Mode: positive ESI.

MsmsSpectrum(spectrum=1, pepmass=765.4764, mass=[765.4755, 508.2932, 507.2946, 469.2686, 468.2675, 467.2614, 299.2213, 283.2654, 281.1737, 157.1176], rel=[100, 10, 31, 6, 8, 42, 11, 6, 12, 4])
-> Likely formula C40H70O12 ([M+Na]+, ion C40H70NaO12+). Confidence 0.85. RT 10.4 min.
Peak assignments: 765.4755 = C40H70NaO12+ precursor; 299.2213 = C17H31O4+

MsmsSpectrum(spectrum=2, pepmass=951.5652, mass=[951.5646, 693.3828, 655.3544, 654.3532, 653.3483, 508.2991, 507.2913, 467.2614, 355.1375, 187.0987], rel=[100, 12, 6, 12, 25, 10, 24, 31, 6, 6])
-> Tentative composition C49H84NaO16+. Confidence 0.53. RT 10.6 min.

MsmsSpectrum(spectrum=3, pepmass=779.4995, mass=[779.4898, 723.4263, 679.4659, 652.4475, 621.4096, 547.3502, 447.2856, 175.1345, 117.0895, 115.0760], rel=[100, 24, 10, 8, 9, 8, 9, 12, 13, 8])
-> Fragments with one fitting formula: 115.0760 C6H11O2+. No formula scored well. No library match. RT 10.5 min.

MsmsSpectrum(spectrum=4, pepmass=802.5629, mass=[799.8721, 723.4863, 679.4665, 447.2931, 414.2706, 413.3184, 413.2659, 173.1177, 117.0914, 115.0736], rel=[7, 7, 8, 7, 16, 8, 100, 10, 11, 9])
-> Fragments with one fitting formula: 173.1177 C9H17O3+, 117.0914 C6H13O2+. No formula scored well. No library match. RT 10.5 min.

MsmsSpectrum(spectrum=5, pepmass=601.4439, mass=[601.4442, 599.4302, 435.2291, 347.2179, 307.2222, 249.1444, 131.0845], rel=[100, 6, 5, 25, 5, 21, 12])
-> Likely formula C35H62O6 ([M+Na]+, ion C35H62NaO6+). Another ion of the same compound would help confirm this. Confidence 0.73. RT 10.3 min.
Peak assignments: 601.4442 = C35H62NaO6+ precursor; 347.2179 = C19H32NaO4+; 307.2222 = C17H32NaO3+; 249.1444 = C13H22NaO3+; 131.0845 = C10H11+

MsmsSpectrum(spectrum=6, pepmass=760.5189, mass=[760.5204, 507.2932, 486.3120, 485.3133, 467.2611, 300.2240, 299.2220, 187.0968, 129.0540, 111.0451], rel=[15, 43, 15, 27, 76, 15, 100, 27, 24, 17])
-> Likely formula C40H70O12 ([M+NH4]+, ion C40H74NO12+). Another ion of the same compound would help confirm this. Confidence 0.81. RT 10.4 min.
Peak assignments: 760.5204 = C40H74NO12+ precursor; 485.3133 = C26H45O8+; 299.2220 = C17H31O4+; 187.0968 = C9H15O4+; 129.0540 = C6H9O3+; 111.0451 = C6H7O2+

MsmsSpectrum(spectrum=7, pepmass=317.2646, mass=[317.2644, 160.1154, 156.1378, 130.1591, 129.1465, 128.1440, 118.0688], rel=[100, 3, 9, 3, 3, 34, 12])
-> Tentative composition C17H37N2OS+. Confidence 0.50. RT 9.7 min.
Ranked candidates for C17H36N2OS [M+H]+: CCCCN(CCCC)SC(=O)N(CCCC)CCCC (in silico): 0.19; something else: 0.81
Peak assignments: 317.2644 = C17H37N2OS+ precursor; 160.1154 = C8H18NS+ loss of C9H19NO; 156.1378 = C9H18NO+ loss of C8H19NS; 130.1591 = C8H20N+ loss of C9H17NOS; 128.1440 = C8H18N+ loss of C9H19NOS; 118.0688 = C5H12NS+ loss of C12H25NO

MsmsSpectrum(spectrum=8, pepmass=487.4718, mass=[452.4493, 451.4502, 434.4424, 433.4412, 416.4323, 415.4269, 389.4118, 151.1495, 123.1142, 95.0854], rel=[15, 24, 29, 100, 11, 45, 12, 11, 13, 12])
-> Likely formula C30H62O4 ([M+H]+, ion C30H63O4+). Class: Fatty Acyls. Confidence 0.90. RT 9.8 min.
Ranked candidates for C30H62O4 [M+H]+: triacontane-1,3,27,29-tetrol, CC(O)CC(O)CCCCCCCCCCCCCCCCCCCCCCCC(O)CCO: 0.29; something else: 0.71
Peak assignments: 451.4502 = C30H59O2+ loss of 2 H2O; 433.4412 = C30H57O+ loss of 3 H2O; 415.4269 = C30H55+ loss of H8O4; 389.4118 = C28H53+ loss of C2H10O4; 95.0854 = C7H11+

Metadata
Source: Cyanobacteria
MS platform: maXis
Dataset: Cyanobacteria Plate 32 33 34
MassIVE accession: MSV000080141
